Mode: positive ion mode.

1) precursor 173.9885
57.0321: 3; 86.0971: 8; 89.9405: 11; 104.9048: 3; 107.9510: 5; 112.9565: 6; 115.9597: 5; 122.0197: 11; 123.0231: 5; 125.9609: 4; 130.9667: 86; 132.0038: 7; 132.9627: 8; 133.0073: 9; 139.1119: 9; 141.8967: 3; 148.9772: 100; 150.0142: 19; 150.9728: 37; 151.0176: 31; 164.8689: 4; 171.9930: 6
Likely inorganic or metal-containing ion. Confidence 0.80. It comes off at 497 s.

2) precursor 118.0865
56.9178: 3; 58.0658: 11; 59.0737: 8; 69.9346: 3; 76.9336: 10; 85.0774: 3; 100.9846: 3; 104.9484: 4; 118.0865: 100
Ion formula probably C5H12NO2+. It comes off at 499 s.

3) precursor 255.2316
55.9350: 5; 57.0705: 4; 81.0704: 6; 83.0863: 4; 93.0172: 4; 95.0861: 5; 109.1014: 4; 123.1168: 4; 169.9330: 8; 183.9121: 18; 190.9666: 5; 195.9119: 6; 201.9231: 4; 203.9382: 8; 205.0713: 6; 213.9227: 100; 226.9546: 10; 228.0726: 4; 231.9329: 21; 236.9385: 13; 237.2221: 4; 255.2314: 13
Ion formula probably C16H31O2+. The call may need more than this one scan. Some main peaks are unassigned, so the spectrum may be mixed. It comes off at 499 s.

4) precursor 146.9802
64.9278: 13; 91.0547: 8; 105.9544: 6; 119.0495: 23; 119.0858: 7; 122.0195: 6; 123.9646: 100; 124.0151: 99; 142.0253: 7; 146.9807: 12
Formula: undetermined. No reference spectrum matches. It comes off at 499 s.

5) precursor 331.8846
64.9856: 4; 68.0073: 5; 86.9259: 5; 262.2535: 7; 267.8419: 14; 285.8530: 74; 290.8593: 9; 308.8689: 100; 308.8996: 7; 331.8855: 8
Likely inorganic or metal-containing ion. Confidence 0.80. It comes off at 499 s.

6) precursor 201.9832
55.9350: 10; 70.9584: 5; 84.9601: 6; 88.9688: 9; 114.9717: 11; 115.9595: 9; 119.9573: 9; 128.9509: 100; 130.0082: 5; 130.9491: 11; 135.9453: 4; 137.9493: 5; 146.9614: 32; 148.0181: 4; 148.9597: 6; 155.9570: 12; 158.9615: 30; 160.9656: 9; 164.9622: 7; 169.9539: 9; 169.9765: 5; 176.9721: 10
Likely inorganic or metal-containing ion. Confidence 0.80. It comes off at 501 s.

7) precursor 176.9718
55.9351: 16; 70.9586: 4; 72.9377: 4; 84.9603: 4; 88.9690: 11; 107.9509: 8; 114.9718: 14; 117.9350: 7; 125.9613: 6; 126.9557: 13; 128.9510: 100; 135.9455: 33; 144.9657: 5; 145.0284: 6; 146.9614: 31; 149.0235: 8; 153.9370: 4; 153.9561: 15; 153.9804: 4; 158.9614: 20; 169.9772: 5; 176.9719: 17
Likely inorganic or metal-containing ion. Confidence 0.80. It comes off at 502 s.

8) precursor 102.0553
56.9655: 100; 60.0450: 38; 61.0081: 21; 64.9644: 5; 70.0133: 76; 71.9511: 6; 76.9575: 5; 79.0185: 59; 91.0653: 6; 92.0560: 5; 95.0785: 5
Ion C4H8NO2+, likely [M+H]+ of C4H7NO2; structure open. Some main peaks are unassigned, so the spectrum may be mixed. It comes off at 502 s.

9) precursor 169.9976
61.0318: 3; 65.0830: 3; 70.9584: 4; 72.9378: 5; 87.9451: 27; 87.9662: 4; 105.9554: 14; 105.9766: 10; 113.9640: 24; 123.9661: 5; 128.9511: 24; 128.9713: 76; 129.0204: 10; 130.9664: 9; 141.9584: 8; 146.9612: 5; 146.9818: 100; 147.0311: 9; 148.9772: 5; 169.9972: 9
Likely inorganic or metal-containing ion. Confidence 0.80. It comes off at 502 s.

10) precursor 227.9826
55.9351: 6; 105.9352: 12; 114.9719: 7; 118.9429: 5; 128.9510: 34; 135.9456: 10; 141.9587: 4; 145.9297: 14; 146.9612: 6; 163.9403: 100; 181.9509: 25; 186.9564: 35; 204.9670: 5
Likely inorganic or metal-containing ion. Confidence 0.80. It comes off at 503 s.

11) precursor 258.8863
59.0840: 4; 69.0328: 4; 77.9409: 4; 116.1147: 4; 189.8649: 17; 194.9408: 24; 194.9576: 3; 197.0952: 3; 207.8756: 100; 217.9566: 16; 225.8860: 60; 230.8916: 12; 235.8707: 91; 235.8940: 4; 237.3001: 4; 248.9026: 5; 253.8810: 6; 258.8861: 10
Probably not a sample metabolite as such: iron adduct ion, Fe2C4H5NO5+. Confidence 0.76. It comes off at 504 s.

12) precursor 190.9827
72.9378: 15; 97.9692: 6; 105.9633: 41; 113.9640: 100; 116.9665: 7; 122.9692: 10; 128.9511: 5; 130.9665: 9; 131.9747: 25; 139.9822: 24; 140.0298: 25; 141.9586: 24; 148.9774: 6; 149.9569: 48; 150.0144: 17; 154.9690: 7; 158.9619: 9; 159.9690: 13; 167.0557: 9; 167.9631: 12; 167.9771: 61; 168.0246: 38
Likely inorganic or metal-containing ion. Confidence 0.80. It comes off at 504 s.

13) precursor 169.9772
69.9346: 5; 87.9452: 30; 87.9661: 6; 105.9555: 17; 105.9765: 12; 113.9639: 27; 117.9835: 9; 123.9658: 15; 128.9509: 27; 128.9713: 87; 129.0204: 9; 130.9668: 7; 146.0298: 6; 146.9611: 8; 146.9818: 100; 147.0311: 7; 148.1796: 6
Likely inorganic or metal-containing ion. Confidence 0.80. It comes off at 505 s.

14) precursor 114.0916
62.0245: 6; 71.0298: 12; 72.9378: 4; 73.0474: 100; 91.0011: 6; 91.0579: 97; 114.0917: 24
Ion formula probably C6H12NO+. The call may need more than this one scan. Some main peaks are unassigned, so the spectrum may be mixed. It comes off at 506 s.

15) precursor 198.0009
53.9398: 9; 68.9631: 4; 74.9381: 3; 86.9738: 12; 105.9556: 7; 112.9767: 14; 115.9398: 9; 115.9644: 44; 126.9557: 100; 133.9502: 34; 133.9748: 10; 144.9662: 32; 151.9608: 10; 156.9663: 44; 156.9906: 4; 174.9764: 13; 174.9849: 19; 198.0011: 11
Likely inorganic or metal-containing ion. Confidence 0.80. It comes off at 507 s.

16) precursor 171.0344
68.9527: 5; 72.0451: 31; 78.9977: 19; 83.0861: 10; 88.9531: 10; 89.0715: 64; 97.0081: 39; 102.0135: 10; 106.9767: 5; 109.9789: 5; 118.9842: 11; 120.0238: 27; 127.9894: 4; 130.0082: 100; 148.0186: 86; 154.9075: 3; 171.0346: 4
Formula: undetermined. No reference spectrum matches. It comes off at 508 s.

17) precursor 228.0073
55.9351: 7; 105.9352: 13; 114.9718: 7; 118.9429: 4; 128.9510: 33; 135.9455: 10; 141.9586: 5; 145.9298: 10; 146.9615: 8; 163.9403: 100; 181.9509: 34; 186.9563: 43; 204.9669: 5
Likely inorganic or metal-containing ion. Confidence 0.80. It comes off at 508 s.

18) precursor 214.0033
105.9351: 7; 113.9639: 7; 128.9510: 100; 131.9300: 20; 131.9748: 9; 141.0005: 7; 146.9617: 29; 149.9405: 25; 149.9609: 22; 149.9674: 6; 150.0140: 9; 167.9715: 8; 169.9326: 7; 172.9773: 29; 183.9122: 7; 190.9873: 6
Likely inorganic or metal-containing ion. Confidence 0.80. It comes off at 510 s.

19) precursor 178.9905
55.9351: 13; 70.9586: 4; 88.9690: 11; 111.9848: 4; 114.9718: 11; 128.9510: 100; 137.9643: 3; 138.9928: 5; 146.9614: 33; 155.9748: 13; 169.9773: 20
Likely inorganic or metal-containing ion. Confidence 0.80. It comes off at 510 s.

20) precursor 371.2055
73.0475: 7; 85.0290: 13 C4H5O2+; 91.0579: 8; 97.0290: 6 C5H5O2+; 97.9173: 5; 109.0652: 100 C7H9O+; 122.0865: 5; 145.0493: 6 C6H9O4+; 153.0915: 10 C9H13O2+; 157.0307: 5; 191.1428: 15 C13H19O+; 209.1533: 19; 220.1731: 8; 262.8167: 6; 280.8133: 7; 285.0103: 10; 355.0696: 12
Ion C19H31O7+, likely [M+H]+ of C19H30O7; structure open. Confidence 0.79. It comes off at 510 s.

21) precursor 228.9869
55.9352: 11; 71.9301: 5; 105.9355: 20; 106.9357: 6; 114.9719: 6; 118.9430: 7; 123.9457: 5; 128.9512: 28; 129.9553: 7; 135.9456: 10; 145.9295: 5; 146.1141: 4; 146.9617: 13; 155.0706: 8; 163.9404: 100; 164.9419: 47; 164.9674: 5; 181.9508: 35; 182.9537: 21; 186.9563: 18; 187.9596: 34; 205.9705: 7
Likely inorganic or metal-containing ion. Confidence 0.80. It comes off at 520 s.

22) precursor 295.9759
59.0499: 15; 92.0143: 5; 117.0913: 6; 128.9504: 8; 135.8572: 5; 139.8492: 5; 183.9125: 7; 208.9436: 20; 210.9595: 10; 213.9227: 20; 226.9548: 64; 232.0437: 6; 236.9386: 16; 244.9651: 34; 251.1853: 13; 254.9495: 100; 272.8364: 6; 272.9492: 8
Likely inorganic or metal-containing ion. Confidence 0.80. It comes off at 520 s.

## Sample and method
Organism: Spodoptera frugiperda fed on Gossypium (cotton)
Instrument: Q Exactive
Preparation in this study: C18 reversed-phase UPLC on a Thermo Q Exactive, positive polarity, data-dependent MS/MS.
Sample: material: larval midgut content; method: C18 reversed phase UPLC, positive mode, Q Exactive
Study: Massive Cotton pos gutcontent faeces
